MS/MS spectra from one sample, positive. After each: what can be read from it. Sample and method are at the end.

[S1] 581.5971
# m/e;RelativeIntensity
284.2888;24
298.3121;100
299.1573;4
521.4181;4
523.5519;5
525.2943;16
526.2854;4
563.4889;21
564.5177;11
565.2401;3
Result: Ranked ion formulas (unconfirmed): C37H77N2O2+ (score 0.12, explains 26%). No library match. Observed at 33.3 min.

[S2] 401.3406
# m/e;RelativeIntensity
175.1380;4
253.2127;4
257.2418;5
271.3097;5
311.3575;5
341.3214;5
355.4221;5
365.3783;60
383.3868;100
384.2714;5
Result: Tentative composition C27H45O2+. A better scan would help confirm this. Much of the strong signal is not assigned to this ion. Observed at 33.4 min.

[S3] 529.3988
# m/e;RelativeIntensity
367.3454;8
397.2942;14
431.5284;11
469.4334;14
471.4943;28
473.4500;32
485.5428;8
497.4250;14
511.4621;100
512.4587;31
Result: Tentative composition C32H53N2O4+. A better scan would help confirm this. Observed at 33.4 min.

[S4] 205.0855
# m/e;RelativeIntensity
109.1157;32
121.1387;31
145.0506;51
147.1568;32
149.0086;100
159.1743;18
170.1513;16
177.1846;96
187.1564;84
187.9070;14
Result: Tentative composition C12H13O3+. A better scan would help confirm this. Much of the strong signal is not assigned to this ion. Observed at 33.4 min.

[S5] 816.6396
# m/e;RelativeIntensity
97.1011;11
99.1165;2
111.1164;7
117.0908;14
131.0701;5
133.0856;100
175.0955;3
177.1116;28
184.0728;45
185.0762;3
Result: By mass alone: 111.1164 C8H15+, 97.1011 C7H13+. No formula scored well. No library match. Observed at 33.6 min.

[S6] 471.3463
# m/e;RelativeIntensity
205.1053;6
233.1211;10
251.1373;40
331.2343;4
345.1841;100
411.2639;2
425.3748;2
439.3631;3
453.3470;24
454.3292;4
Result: Tentative composition C30H47O4+. Much of the strong signal is not assigned to this ion. Observed at 33.8 min.

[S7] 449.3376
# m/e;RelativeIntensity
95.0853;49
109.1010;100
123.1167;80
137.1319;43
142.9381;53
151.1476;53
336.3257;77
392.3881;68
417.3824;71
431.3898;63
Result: By mass alone: 151.1476 C11H19+, 137.1319 C10H17+, 123.1167 C9H15+, 109.1010 C8H13+, 95.0853 C7H11+. No formula scored well. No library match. Observed at 33.8 min.

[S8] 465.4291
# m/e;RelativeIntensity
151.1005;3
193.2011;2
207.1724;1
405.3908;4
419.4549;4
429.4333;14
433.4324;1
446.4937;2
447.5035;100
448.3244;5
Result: Ion formula C30H57O3+; adduct and structure open. A better scan would help confirm this. Much of the strong signal is not assigned to this ion. Observed at 33.8 min.

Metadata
Organism: Homo sapiens
Instrument: LTQ Orbitrap Velos
Treatment: icMERS-CoV infection
Method: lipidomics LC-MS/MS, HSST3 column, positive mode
Material: primary lung fibroblasts
Time: 12 h
Dataset: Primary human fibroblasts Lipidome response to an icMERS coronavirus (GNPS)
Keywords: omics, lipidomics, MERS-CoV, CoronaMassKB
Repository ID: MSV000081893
